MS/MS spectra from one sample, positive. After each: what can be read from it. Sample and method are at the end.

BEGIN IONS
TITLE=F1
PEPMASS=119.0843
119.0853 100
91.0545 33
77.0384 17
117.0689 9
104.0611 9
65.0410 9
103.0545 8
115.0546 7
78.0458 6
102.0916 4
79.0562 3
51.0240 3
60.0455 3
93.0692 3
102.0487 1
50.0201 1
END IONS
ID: By mass alone: 103.0545 C8H7+, 91.0545 C7H7+, 77.0384 C6H5+, 60.0455 C2H6NO+. Commonly read as 91.0545 (benzyl or tropylium), though other structures fit. No confident formula. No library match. Observed at 43 s.

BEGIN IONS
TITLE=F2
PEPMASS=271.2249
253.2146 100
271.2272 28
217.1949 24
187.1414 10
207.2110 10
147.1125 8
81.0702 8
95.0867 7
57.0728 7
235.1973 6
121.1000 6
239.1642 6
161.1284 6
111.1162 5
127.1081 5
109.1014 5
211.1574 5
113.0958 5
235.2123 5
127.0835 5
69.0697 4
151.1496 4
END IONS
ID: By mass alone: 111.1162 C8H15+, 109.1014 C8H13+, 81.0702 C6H9+. No confident formula. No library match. Observed at 43 s.

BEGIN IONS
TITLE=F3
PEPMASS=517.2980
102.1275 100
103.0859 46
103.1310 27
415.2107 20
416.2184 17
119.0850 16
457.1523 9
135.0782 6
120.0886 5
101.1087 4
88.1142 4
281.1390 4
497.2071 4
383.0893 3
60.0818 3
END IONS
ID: By mass alone: 119.0850 C9H11+, 103.0859 C4H11N2O+, 102.1275 C6H16N+. No confident formula. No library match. Observed at 46 s.

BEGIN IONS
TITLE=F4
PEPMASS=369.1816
313.1184 100 C17H17N2O4+ (C4H8 lost)
369.1827 71 C21H25N2O4+ (precursor)
257.0562 12 C13H9N2O4+
83.0493 9 C5H7O+
175.0139 5
227.0470 3
352.2791 3
END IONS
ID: Best ion formula, uncertain: C21H25N2O4+. Observed at 48 s.

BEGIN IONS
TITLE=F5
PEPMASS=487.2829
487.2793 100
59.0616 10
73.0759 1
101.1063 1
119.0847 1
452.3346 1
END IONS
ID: By mass alone: 101.1063 C5H13N2+, 73.0759 C3H9N2+. No confident formula. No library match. Observed at 49 s.

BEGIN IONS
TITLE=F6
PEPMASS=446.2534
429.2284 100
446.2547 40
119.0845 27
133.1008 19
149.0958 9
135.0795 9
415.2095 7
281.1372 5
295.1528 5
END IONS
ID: By mass alone: 133.1008 C10H13+. Ranked ion formulas (unconfirmed): C25H36NO6+, score 0.22. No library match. Observed at 51 s.

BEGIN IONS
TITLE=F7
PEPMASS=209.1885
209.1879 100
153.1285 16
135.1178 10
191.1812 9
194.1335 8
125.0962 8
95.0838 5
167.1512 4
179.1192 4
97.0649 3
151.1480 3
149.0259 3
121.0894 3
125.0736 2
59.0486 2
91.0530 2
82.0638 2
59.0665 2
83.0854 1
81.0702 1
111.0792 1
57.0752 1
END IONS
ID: By mass alone: 151.1480 C11H19+, 135.1178 C10H15+, 83.0854 C6H11+, 81.0702 C6H9+, 59.0486 C3H7O+. No confident formula. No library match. Observed at 53 s.

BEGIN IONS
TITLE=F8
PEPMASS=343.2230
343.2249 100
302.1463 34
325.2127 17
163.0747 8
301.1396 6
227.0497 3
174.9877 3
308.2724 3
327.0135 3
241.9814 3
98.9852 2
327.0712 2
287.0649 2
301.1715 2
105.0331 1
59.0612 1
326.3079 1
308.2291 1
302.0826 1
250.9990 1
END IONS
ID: Best ion formula, uncertain: C20H32NaO3+. This scan alone may not settle the call. Observed at 53 s.

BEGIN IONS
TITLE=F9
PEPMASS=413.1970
413.1971 100 C24H29O6+ (precursor)
133.0641 75 C9H9O+
279.1226 75 C15H19O5+
263.1267 21 C15H19O4+
395.1905 9
151.0748 6 C9H11O2+
119.0865 5 C9H11+
129.0516 4
135.0835 4
105.0693 4 C8H9+
395.2975 3
353.0354 3
69.0364 3
83.0516 3
107.0891 3
111.0408 3
END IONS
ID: C24H29O6+; most likely C24H28O6 as [M+H]+. No structure assigned. Observed at 53 s.

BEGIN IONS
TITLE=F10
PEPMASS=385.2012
133.0640 100 C9H9O+
251.1271 56 C14H19O4+
385.2065 16
105.0697 3
END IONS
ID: C23H29O5+; most likely C23H28O5 as [M+H]+. No structure assigned. Observed at 56 s.

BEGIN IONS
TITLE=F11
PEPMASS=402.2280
133.0642 100 C9H9O+
251.1279 74 C14H19O4+
385.2017 29 C23H29O5+ (NH3 lost)
402.2286 11 C23H32NO5+ (precursor)
235.1337 5 C14H19O3+
171.1165 4
END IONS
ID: Best ion formula, uncertain: C23H32NO5+. Observed at 56 s.

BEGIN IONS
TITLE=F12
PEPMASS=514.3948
514.3956 100 C25H56NO9+ (precursor)
100.1115 39
497.3688 32 C25H53O9+ (NH3 lost)
415.2122 30
119.0850 15 C9H11+
371.2313 9
454.1643 7
456.2862 7
133.0861 6 C6H13O3+
497.2601 5
413.1976 5
281.1408 5
455.2151 4
89.0588 4 C4H9O2+
177.1102 4
88.1124 3
135.0795 3 C9H11O+
184.0746 2
512.7647 2
215.1974 2
83.0845 2 C6H11+
156.1381 2 C9H18NO+
END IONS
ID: Best ion formula, uncertain: C25H56NO9+. This scan alone may not settle the call. Observed at 57 s.

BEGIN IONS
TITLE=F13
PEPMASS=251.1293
133.0632 100 C9H9O+
251.1278 35 C14H19O4+ (precursor)
149.0216 14
105.0695 9 C8H9+
177.0565 7
END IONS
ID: C14H19O4+; most likely C14H18O4 as [M+H]+. No structure assigned. This scan alone may not settle the call. Observed at 58 s.
Ranked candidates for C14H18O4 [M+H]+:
  2-methylpropanoyloxymethyl 4-ethylbenzoate, CCc1ccc(C(=O)OCOC(=O)C(C)C)cc1 0.13
  other 0.87

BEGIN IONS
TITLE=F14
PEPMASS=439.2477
119.0849 100 C9H11+
439.2516 80 C27H35O5+ (precursor)
261.1125 52 C15H17O4+
133.0642 15 C9H9O+
111.0434 8 C6H7O2+
338.2110 8
305.1852 5
263.1250 4 C15H19O4+
379.1868 4 C24H27O4+ (C3H8O lost)
421.2284 4
305.1400 4
END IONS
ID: Best ion formula, uncertain: C27H35O5+. Observed at 59 s.

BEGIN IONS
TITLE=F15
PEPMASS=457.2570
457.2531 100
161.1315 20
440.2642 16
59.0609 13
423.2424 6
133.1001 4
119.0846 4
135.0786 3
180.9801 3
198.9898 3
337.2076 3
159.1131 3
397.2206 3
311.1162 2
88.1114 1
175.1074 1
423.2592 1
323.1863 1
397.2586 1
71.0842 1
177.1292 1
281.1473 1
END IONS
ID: By mass alone: 88.1114 C5H14N+, 59.0609 C2H7N2+. No confident formula. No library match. Observed at 62 s.

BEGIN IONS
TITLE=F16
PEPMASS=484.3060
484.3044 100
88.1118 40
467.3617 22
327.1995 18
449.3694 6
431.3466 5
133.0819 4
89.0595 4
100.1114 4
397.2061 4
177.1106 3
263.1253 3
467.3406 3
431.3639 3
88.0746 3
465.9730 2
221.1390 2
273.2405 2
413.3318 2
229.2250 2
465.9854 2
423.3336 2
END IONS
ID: By mass alone: 100.1114 C6H14N+, 89.0595 C4H9O2+, 88.1118 C5H14N+, 88.0746 C4H10NO+. No confident formula. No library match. Observed at 62 s.

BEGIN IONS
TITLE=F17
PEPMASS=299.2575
281.2473 100 C18H33O2+ (H2O lost)
299.2605 34 C18H35O3+ (precursor)
187.0009 20
130.9361 14
263.2407 13
245.2315 7
95.0864 6 C7H11+
253.2498 6
282.1700 5
57.0715 5
141.1253 5
245.2155 5
243.0616 5
235.2457 5
81.0721 4
71.0858 4 C5H11+
109.1007 4 C8H13+
67.0557 4
133.0986 4
149.1289 3
83.0866 3
163.1503 3
END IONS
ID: C18H35O3+; most likely C18H34O3 as [M+H]+. No structure assigned. This scan alone may not settle the call. Observed at 63 s.
Ranked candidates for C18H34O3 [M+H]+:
  10-Oxooctadecanoic acid, CCCCCCCCC(=O)CCCCCCCCC(=O)O 0.10
  12-Oxooctadecanoic acid, CCCCCCC(=O)CCCCCCCCCCC(=O)O 0.06
  4-Oxooctadecanoic acid, CCCCCCCCCCCCCCC(=O)CCC(=O)O 0.03
  other 0.81

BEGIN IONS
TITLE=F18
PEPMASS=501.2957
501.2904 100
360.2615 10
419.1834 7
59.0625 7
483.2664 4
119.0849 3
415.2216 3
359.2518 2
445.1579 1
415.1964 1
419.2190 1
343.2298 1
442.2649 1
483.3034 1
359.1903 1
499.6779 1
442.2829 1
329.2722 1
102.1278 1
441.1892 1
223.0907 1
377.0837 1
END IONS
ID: By mass alone: 119.0849 C9H11+, 102.1278 C6H16N+. No confident formula. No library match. Observed at 64 s.

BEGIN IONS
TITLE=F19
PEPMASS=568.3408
568.3408 100 C30H51NO7P+ (precursor)
184.0726 85 C5H15NO4P+
550.3310 14 C30H49NO6P+ (H2O lost)
124.9992 4 C2H6O4P+
END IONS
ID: A weak lead: LPC 22:6, C30H50NO7P, [M+H]+. Observed at 64 s.

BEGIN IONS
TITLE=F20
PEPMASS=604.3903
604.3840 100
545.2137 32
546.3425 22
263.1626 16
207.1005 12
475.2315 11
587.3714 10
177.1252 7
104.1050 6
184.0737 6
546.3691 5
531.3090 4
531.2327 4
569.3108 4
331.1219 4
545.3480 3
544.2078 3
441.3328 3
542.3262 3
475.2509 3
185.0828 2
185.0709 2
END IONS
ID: The ion is C34H54NO8+. This scan alone may not settle the call. Observed at 65 s.

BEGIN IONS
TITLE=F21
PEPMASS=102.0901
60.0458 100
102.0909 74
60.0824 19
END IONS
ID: Best ion formula, uncertain: C5H12NO+. Observed at 65 s.

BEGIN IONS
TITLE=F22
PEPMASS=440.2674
423.3301 100
283.1729 50 C12H27O7+
423.2426 42 C20H39O7S+ (NH3 lost)
180.9804 41 C4H5O6S+
198.9920 24
311.1114 23
133.0851 15 C6H13O3+
89.0593 13 C4H9O2+
177.1118 13 C8H17O4+
119.0840 12 C9H11+
120.0870 10
423.2191 9
71.0850 9 C5H11+
102.1269 8
113.1285 7
339.2179 7
262.1087 6
239.1529 6
57.0724 6
321.2052 5 C19H29O4+
185.1873 4
85.1012 4
END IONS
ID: Best ion formula, uncertain: C20H42NO7S+. Observed at 66 s.
Ranked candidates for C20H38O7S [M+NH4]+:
  Docusate, CCCCC(CC)COC(=O)CC(C(=O)OCC(CC)CCCC)S(=O)(=O)O 0.30
  1,4-dioctoxy-1,4-dioxobutane-2-sulfonic acid, CCCCCCCCOC(=O)CC(C(=O)OCCCCCCCC)S(=O)(=O)O 0.09
  other 0.61

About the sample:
Species: Mus musculus
Treatment: high-fat diet, diet reversed to control
Material: plasma
Time: 24 weeks of age
Strain: C57BL/6
Project: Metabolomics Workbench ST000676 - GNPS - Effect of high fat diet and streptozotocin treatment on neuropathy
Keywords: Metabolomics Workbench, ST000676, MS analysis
